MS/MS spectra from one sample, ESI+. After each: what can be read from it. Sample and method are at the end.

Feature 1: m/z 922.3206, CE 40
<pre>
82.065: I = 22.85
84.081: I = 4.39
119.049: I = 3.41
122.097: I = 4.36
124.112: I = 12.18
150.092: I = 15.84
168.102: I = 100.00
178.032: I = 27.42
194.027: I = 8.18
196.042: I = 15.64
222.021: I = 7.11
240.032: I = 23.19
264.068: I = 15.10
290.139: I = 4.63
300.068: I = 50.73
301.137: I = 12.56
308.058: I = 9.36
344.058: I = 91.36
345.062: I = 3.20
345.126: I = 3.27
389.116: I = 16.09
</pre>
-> By mass alone: 168.102 C9H14NO2+, 150.092 C9H12NO+, 124.112 C8H14N+, 82.065 C5H8N+.

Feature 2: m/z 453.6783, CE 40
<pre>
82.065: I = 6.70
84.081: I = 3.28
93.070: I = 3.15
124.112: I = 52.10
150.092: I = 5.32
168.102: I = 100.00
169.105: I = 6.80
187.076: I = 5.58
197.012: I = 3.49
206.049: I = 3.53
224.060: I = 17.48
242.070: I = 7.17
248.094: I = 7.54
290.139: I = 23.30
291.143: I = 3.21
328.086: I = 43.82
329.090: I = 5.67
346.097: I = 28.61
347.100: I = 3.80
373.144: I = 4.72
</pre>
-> By mass alone: 168.102 C9H14NO2+, 150.092 C9H12NO+, 124.112 C8H14N+, 82.065 C5H8N+.

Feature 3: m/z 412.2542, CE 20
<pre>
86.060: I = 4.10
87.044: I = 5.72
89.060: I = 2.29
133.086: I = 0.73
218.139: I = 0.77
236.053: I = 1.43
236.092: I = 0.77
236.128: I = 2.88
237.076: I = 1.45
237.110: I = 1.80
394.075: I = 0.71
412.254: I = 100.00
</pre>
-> By mass alone: 133.086 C6H13O3+, 89.060 C4H9O2+, 87.044 C4H7O2+, 86.060 C4H8NO+. Ranked ion formulas (unconfirmed): C18H38NO9+, score 0.17.

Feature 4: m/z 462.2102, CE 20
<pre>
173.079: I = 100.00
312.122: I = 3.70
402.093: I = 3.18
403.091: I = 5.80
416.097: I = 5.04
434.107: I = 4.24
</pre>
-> Ranked ion formulas (unconfirmed): C22H33NNaO8+, score 0.29.

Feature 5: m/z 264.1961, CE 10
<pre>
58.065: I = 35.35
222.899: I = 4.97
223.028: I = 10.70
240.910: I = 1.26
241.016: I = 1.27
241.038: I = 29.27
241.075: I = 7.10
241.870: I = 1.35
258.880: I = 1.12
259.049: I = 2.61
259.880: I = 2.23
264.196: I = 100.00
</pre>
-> [M+H]+ of C16H25NO2; best candidate, uncertain: Tramadol, COc1cccc(C2(O)CCCCC2CN(C)C)c1.

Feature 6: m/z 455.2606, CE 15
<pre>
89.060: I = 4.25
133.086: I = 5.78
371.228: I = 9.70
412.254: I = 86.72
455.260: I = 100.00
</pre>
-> Neutral losses: HNCO to 412.254. By mass alone: 133.086 C6H13O3+. Ranked ion formulas (unconfirmed): C19H39N2O10+, score 0.48.

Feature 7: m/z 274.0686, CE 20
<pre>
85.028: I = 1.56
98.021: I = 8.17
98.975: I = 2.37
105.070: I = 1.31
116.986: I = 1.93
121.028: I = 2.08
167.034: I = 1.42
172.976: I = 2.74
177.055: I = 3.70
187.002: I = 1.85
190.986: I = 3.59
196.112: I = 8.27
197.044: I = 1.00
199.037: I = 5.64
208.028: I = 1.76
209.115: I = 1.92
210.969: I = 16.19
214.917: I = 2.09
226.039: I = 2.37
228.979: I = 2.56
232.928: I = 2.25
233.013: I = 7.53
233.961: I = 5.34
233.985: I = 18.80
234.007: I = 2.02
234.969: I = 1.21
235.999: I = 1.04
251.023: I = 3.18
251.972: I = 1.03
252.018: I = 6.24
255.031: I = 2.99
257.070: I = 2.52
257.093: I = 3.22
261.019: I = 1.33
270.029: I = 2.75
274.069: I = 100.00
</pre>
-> Ion formula probably C12H13NNaO5+. Another ion of the same compound would help confirm this.

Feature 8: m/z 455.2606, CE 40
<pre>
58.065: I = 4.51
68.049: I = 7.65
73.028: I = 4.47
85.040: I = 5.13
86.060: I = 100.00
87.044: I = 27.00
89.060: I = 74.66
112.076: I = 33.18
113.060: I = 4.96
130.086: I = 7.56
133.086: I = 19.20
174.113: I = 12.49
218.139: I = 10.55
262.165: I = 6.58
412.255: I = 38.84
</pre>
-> Neutral losses: HNCO to 412.255. By mass alone: 174.113 C8H16NO3+, 133.086 C6H13O3+, 130.086 C6H12NO2+, 112.076 C6H10NO+, 89.060 C4H9O2+, 87.044 C4H7O2+, 86.060 C4H8NO+, 85.040 C3H5N2O+, 68.049 C4H6N+. Ranked ion formulas (unconfirmed): C19H39N2O10+, score 0.42.

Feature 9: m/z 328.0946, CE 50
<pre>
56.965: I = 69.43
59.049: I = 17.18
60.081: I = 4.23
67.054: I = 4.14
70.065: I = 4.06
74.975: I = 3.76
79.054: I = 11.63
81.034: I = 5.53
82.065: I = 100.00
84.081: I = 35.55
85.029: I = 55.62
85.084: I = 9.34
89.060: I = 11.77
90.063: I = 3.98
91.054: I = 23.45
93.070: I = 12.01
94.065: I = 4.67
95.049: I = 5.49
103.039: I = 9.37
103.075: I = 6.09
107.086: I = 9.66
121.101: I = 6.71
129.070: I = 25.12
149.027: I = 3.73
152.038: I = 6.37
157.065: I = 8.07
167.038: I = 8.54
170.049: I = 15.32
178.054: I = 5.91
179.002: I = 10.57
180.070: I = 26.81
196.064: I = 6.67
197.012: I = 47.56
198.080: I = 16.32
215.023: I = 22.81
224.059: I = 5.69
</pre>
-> Reads as calcium adduct ion (CaC12H20N2O6+). Confidence 0.52.

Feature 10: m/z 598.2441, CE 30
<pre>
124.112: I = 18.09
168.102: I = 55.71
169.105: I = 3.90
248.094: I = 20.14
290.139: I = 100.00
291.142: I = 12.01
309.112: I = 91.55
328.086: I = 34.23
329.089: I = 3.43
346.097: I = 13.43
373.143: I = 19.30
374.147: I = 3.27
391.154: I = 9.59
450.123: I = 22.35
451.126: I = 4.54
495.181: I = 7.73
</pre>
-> By mass alone: 168.102 C9H14NO2+, 124.112 C8H14N+.

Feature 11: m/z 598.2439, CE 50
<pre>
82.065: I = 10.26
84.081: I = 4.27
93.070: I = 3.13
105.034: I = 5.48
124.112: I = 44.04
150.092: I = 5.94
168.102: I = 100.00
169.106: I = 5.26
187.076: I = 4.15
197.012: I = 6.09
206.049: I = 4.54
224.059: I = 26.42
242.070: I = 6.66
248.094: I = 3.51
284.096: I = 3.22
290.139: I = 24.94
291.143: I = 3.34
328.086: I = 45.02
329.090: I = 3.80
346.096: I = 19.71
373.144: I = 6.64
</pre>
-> By mass alone: 168.102 C9H14NO2+, 150.092 C9H12NO+, 124.112 C8H14N+, 82.065 C5H8N+. Ranked ion formulas (unconfirmed): C27H40N3O10S+, score 0.11.

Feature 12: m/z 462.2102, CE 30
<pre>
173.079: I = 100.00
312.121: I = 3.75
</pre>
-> Unknown.

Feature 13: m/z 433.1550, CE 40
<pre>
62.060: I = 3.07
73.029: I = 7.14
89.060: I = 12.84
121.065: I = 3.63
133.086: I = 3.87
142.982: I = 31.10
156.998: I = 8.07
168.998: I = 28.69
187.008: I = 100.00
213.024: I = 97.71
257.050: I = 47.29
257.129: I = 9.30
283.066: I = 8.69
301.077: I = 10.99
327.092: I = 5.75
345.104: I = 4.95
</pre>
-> By mass alone: 89.060 C4H9O2+, 73.029 C3H5O2+.

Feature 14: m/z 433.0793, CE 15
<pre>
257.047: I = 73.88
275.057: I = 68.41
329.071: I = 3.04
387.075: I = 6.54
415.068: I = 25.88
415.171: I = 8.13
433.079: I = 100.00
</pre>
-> Neutral losses: H2O to 415.068, C6H8O6 to 257.047. Ranked ion formulas (unconfirmed): C16H18N4NaO7S+, score 0.24.

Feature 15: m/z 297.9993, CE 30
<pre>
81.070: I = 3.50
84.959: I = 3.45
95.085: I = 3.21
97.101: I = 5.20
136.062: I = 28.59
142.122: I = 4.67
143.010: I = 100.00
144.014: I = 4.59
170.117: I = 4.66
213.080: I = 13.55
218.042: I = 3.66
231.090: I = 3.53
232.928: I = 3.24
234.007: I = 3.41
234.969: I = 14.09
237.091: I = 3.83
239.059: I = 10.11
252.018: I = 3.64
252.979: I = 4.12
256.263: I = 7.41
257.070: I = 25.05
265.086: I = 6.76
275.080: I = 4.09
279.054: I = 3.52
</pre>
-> By mass alone: 97.101 C7H13+.

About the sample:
Source given for the study: Homo sapiens
Title: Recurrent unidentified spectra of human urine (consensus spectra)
